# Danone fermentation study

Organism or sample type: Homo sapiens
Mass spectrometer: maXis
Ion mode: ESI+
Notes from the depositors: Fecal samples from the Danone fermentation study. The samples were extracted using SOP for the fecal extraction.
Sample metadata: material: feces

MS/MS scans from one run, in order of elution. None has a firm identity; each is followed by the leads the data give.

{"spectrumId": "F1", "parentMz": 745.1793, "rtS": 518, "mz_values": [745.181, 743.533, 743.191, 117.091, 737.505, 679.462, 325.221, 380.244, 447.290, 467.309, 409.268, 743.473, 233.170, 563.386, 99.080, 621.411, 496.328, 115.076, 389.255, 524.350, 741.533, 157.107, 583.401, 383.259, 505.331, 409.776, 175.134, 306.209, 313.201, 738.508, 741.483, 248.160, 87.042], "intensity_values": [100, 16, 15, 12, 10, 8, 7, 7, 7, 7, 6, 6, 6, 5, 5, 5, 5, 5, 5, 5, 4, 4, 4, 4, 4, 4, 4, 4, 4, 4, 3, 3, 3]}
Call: Small ions: 115.076 C6H11O2+, 99.080 C6H11O+. No formula scored well. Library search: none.

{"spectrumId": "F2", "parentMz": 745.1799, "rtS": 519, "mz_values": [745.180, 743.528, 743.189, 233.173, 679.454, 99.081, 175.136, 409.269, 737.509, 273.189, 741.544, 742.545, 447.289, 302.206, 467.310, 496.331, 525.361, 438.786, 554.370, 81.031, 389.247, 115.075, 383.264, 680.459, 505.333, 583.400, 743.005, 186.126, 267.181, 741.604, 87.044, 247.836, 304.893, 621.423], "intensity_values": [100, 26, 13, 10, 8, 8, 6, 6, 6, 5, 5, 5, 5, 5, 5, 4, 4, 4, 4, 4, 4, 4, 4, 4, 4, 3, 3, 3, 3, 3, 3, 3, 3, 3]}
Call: Small ions: 99.081 C6H11O+, 87.044 C4H7O2+. No formula scored well. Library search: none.

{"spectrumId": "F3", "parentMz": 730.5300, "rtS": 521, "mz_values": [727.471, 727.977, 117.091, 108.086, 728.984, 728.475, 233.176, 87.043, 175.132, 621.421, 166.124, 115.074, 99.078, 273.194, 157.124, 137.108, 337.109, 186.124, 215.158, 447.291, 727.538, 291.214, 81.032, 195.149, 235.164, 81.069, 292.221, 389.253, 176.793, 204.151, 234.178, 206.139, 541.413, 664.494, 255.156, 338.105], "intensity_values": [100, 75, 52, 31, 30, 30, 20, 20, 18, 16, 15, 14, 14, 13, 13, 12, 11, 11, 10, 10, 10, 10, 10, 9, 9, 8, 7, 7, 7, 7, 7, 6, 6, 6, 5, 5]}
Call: Ion formula probably C36H76NO13+. Some main peaks are unassigned, so the spectrum may be mixed.

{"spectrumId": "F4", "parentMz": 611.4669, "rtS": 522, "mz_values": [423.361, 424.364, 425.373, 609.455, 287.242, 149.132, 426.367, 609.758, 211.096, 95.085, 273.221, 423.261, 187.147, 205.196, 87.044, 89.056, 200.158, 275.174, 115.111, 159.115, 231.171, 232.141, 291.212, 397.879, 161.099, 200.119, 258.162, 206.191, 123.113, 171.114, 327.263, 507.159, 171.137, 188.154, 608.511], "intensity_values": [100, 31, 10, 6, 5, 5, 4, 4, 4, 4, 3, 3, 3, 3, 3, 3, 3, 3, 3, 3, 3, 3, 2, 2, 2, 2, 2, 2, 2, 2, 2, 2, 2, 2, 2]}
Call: Likely formula C39H62O5 ([M+H]+, ion C39H63O5+). Class: Prenol lipids. This scan alone may not settle the call. (p = 0.81).
Peak assignments: 423.361 C30H47O+; 149.132 C11H17+

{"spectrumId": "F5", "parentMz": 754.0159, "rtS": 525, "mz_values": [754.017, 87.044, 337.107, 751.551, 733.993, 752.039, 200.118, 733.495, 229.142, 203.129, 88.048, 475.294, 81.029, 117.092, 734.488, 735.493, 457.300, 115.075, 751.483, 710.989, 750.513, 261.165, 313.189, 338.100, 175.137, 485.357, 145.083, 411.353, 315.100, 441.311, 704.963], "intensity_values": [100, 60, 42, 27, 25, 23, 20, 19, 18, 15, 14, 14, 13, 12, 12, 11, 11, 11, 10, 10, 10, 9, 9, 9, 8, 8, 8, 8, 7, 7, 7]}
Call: Small ions: 117.092 C6H13O2+, 87.044 C4H7O2+. No formula scored well. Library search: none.

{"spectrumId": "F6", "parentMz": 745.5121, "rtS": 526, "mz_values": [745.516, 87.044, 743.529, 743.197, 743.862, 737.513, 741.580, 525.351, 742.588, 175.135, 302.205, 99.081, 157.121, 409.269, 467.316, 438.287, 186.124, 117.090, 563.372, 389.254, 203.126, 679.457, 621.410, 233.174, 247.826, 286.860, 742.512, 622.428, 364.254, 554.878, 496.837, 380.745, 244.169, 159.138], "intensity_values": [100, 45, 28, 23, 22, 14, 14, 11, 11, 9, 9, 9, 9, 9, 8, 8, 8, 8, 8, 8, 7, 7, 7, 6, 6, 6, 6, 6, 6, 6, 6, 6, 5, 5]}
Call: Small ions: 159.138 C9H19O2+, 99.081 C6H11O+, 87.044 C4H7O2+. No formula scored well. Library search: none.

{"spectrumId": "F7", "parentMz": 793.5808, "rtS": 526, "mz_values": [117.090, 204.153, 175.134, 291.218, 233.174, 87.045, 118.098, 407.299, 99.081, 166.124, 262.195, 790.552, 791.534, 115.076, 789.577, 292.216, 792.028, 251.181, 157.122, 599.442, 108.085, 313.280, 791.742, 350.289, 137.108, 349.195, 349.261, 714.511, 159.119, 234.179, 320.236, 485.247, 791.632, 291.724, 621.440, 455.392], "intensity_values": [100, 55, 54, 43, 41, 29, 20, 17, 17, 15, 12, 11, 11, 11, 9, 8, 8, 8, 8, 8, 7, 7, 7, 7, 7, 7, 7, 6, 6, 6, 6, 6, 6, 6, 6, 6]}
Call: Small ions: 157.122 C9H17O2+, 137.108 C8H13N2+, 118.098 C4H12N3O+, 115.076 C6H11O2+, 99.081 C6H11O+, 87.045 C4H7O2+. No formula scored well. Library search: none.

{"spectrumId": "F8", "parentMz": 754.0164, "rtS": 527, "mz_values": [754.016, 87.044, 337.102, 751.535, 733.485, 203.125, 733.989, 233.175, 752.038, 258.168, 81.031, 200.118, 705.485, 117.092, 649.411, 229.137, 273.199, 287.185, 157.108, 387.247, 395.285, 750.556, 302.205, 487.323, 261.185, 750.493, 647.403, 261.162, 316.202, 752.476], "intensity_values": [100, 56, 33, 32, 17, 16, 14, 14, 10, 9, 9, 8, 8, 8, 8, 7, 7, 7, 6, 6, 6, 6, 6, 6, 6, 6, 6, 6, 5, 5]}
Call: Small ions: 157.108 C6H13N4O+, 87.044 C4H7O2+. No formula scored well. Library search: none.

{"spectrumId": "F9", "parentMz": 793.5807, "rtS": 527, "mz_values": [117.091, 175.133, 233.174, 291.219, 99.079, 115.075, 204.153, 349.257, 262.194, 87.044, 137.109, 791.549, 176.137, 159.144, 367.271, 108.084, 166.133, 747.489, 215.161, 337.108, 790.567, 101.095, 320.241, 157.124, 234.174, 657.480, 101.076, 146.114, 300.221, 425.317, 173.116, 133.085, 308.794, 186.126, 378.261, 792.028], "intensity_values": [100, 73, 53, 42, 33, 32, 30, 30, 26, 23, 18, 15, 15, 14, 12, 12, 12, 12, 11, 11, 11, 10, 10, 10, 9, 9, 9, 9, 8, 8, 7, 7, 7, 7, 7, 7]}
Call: Small ions: 166.133 C9H16N3+, 117.091 C6H13O2+, 87.044 C4H7O2+. No formula scored well. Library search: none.

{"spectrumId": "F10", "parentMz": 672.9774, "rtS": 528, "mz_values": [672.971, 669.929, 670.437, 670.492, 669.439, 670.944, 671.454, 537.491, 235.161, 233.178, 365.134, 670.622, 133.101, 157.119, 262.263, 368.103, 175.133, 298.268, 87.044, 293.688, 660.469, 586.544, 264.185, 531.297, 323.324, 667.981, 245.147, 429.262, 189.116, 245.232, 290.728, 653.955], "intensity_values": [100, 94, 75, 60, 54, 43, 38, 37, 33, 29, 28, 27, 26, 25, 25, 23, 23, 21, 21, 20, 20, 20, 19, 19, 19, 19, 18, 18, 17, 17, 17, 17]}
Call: Small ions: 133.101 C10H13+, 87.044 C4H7O2+. No formula scored well. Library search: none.

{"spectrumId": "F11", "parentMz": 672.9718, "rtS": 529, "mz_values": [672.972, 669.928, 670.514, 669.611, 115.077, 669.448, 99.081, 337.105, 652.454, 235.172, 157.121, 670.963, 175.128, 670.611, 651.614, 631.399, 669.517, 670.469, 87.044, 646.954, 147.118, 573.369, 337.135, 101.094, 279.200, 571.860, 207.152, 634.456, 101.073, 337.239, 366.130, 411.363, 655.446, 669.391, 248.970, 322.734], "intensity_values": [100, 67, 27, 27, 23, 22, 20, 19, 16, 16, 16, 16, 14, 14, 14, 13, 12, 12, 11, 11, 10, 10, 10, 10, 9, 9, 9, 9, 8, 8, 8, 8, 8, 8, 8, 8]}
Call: Small ions: 99.081 C6H11O+, 87.044 C4H7O2+. No formula scored well. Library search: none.

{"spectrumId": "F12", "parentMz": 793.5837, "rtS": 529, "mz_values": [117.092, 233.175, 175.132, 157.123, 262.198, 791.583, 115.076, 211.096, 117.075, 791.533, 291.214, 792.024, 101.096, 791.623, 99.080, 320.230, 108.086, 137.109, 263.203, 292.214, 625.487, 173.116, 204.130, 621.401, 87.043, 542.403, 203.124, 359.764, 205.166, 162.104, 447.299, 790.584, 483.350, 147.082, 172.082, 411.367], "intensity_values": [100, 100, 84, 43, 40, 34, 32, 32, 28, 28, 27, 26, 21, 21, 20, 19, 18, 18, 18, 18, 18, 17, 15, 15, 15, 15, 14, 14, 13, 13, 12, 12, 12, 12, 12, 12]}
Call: Small ions: 115.076 C6H11O2+, 99.080 C6H11O+. No formula scored well. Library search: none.

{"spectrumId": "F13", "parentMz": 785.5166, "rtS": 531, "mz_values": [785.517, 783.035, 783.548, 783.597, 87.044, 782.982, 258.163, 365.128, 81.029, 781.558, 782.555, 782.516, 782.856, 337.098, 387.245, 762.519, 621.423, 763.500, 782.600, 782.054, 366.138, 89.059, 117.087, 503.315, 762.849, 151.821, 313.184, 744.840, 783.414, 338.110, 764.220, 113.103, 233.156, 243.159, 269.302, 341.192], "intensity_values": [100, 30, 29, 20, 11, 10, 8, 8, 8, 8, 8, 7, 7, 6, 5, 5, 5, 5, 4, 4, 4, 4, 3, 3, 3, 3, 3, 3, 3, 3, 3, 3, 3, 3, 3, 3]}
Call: Small ions: 89.059 C4H9O2+, 87.044 C4H7O2+. No formula scored well. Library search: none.

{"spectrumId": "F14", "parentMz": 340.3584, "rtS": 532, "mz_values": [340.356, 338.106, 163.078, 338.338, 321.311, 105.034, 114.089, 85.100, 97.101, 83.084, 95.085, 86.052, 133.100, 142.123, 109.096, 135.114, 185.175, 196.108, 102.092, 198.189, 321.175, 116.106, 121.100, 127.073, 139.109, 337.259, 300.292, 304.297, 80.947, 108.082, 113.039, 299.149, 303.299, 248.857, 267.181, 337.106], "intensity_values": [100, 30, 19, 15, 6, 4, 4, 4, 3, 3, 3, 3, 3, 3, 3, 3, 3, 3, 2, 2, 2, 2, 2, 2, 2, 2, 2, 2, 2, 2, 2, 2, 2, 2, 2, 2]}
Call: Ion formula probably C22H46NO+. The call may need more than this one scan.

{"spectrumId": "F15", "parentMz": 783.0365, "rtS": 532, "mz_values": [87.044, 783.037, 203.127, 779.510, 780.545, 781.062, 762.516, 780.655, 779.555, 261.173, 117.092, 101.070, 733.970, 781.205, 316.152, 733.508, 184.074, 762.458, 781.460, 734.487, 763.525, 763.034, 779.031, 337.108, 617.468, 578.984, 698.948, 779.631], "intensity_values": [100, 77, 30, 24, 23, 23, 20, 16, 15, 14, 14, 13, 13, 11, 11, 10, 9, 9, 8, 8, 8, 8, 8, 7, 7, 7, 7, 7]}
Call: Small ions: 101.070 C4H9N2O+, 87.044 C4H7O2+. No formula scored well. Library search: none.

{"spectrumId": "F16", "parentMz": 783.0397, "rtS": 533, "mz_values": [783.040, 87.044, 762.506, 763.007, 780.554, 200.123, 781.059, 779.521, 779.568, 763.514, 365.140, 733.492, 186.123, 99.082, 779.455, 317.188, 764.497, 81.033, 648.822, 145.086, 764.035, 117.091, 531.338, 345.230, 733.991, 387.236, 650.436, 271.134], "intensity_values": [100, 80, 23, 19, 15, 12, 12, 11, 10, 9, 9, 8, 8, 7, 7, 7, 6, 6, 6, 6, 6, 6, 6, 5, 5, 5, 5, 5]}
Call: Small ions: 145.086 C7H13O3+, 117.091 C6H13O2+, 87.044 C4H7O2+. No formula scored well. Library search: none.
